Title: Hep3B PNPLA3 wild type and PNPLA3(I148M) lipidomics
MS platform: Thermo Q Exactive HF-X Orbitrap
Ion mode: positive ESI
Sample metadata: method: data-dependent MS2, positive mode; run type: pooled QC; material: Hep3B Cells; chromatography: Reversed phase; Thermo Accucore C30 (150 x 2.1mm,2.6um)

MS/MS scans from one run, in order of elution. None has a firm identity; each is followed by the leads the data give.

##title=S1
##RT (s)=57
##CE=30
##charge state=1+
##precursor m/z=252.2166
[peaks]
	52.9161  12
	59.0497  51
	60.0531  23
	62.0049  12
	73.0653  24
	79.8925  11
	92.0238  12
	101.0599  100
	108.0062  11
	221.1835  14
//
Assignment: Best ion formula, uncertain: C12H30NO4+. This spectrum alone may not be enough to confirm it. Confidence 0.78.
Peak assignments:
- 59.0497 = C3H7O+ (loss of C9H23NO3)
- 73.0653 = C4H9O+ (loss of C8H21NO3)
- 101.0599 = C5H9O2+ (loss of C7H21NO2)

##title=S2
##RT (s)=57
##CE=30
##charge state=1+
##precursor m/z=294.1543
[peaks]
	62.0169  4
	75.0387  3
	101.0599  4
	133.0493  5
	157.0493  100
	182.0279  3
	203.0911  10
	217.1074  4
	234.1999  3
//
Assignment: [M+NH4]+ of C12H20O7, probably Triethyl citrate, CCOC(=O)CC(O)(CC(=O)OCC)C(=O)OCC. Confidence 0.85.
Peak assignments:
- 133.0493 = C5H9O4+ (loss of C7H15NO3)
- 157.0493 = C7H9O4+ (loss of C5H15NO3)
- 203.0911 = C9H15O5+ (loss of C3H9NO2)
- 217.1074 = C10H17O5+ (loss of C2H7NO2)
Ranked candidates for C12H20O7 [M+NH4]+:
- Triethyl citrate, CCOC(=O)CC(O)(CC(=O)OCC)C(=O)OCC: 0.85
- not listed: 0.15

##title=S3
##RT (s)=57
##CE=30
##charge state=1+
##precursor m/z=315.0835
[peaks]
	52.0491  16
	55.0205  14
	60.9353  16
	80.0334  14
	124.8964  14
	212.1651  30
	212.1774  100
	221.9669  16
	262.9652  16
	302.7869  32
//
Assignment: Composition C12H20KO7+; not identified further. This ion alone may not settle the call. The spectrum may be mixed.

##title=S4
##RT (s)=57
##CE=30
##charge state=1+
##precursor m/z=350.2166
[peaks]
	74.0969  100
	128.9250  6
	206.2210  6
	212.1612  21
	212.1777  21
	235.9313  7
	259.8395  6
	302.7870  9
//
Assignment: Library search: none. Ranked ion formulas (unconfirmed): C16H32NO7+ (score 0.65, explains 45%).

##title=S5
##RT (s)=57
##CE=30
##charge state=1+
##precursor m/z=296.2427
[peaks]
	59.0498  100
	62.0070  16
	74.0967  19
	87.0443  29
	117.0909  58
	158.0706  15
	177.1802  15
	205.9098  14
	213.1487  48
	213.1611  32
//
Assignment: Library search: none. Formula: undetermined.

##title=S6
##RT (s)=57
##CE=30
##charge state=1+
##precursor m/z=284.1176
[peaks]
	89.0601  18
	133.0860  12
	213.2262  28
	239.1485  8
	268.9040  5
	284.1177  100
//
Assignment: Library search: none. Formula: undetermined. The spectrum may be mixed.

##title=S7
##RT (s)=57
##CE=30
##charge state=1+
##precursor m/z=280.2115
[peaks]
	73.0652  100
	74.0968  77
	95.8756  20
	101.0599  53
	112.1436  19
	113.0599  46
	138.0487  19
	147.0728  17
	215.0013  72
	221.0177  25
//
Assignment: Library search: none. Formula: undetermined.

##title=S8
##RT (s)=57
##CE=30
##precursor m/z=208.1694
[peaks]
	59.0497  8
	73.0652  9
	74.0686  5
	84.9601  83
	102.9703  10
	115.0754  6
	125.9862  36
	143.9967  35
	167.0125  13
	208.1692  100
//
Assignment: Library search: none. Formula: undetermined. The spectrum may be mixed.

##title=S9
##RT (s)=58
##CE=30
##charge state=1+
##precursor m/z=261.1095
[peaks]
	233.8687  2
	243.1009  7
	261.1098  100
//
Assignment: Composition C10H22KO5+; not identified further. This ion alone may not settle the call.

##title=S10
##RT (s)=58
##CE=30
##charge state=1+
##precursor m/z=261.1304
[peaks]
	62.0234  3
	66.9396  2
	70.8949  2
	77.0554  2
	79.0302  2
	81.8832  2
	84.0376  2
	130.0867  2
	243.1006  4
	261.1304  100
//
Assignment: Composition C10H22NaO6+; not identified further. This ion alone may not settle the call. The spectrum may be mixed.

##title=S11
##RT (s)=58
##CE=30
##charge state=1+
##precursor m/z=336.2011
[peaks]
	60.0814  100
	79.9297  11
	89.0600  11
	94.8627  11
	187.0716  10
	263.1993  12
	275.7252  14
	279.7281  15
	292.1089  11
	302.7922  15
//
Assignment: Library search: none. Ranked ion formulas (unconfirmed): C15H30NO7+ (score 0.33, explains 32%).

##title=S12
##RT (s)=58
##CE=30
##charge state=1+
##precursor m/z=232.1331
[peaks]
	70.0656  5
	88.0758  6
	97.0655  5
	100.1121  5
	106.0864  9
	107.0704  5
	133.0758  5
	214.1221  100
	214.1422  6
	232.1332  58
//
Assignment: Best ion formula, uncertain: C14H18NO2+. Confidence 0.79.
Peak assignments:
- 70.0656 = C4H8N+ (loss of C10H10O2)
- 88.0758 = C4H10NO+ (loss of C10H8O)
- 97.0655 = C6H9O+ (loss of C8H9NO)
- 100.1121 = C6H14N+ (loss of C8H4O2)
- 106.0864 = C4H12NO2+ (loss of C10H6)
- 214.1221 = C14H16NO+ (loss of H2O)
- 232.1332 = C14H18NO2+ precursor

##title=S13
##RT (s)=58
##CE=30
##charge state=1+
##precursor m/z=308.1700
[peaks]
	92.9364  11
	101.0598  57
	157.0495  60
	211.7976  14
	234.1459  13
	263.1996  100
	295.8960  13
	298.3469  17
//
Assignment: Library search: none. Formula: undetermined. The spectrum may be mixed.

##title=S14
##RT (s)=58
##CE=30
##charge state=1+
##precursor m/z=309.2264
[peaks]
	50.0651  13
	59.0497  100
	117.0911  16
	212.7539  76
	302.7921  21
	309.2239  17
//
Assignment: [M+H]+ of C15H32O6; best candidate, uncertain: PPG (5), CC(O)COC(C)COC(C)COC(C)COC(C)CO. Confidence 0.65. The spectrum may be mixed.
Peak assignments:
- 59.0497 = C3H7O+
- 117.0911 = C6H13O2+ (loss of C9H20O4)
Ranked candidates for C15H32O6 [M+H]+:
- PPG (5), CC(O)COC(C)COC(C)COC(C)COC(C)CO: 0.65
- not listed: 0.35

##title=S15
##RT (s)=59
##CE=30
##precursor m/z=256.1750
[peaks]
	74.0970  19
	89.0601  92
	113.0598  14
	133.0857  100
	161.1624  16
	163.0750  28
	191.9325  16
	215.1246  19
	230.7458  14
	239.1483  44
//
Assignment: [M+NH4]+ of C10H22O6; best candidate, uncertain: pentaethylene glycol, OCCOCCOCCOCCOCCO. Confidence 0.61.
Peak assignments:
- 89.0601 = C4H9O2+ (loss of C6H17NO4)
- 113.0598 = C6H9O2+ (loss of C4H17NO4)
- 133.0857 = C6H13O3+ (loss of C4H13NO3)
Ranked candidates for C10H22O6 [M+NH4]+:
- pentaethylene glycol, OCCOCCOCCOCCOCCO: 0.61
- not listed: 0.39
